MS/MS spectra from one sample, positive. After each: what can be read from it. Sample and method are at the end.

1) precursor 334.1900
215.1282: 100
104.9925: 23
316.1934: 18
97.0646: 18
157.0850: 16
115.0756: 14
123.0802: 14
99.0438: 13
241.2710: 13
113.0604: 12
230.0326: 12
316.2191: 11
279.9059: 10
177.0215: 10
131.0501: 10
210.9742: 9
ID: Small ions: 115.0756 C6H11O2+, 113.0604 C6H9O2+. Elutes at 1899 s.

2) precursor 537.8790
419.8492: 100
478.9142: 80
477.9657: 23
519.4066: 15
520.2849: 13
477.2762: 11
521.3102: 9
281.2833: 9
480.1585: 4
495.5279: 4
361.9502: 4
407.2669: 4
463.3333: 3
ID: Reads as inorganic or metal-containing ion. A better scan would help confirm this. Elutes at 1905 s.

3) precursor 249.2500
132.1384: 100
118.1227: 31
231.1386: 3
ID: No annotation. Elutes at 1906 s.

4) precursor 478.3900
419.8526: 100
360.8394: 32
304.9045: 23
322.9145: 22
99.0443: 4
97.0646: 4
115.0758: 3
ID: Tentative composition C29H52NO4+. A better scan would help confirm this. Much of the strong signal is not assigned to this ion. Elutes at 1907 s.

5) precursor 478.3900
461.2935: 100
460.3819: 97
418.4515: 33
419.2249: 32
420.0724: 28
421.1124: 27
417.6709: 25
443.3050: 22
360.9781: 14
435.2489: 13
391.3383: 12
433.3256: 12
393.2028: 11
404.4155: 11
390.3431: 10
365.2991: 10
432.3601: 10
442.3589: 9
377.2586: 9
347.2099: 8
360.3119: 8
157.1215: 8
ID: Tentative composition C29H52NO4+. A better scan would help confirm this. Elutes at 1908 s.

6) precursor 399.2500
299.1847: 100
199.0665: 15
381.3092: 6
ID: Ion formula C18H40O7P+; adduct and structure open. A better scan would help confirm this. Elutes at 1913 s.

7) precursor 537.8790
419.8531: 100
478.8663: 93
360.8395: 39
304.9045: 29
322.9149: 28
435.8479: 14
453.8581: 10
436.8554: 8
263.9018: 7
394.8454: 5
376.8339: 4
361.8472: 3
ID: Reads as inorganic or metal-containing ion. Elutes at 1916 s.

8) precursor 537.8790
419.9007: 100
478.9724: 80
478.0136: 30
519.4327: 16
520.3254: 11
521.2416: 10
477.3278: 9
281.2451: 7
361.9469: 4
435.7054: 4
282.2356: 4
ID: Reads as inorganic or metal-containing ion. Elutes at 1917 s.

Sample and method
Species: Homo sapiens
Mass spectrometer: LTQ Velos ETD
Material: blood plasma
Method: LC-MS/MS lipidomics, positive mode
Clinical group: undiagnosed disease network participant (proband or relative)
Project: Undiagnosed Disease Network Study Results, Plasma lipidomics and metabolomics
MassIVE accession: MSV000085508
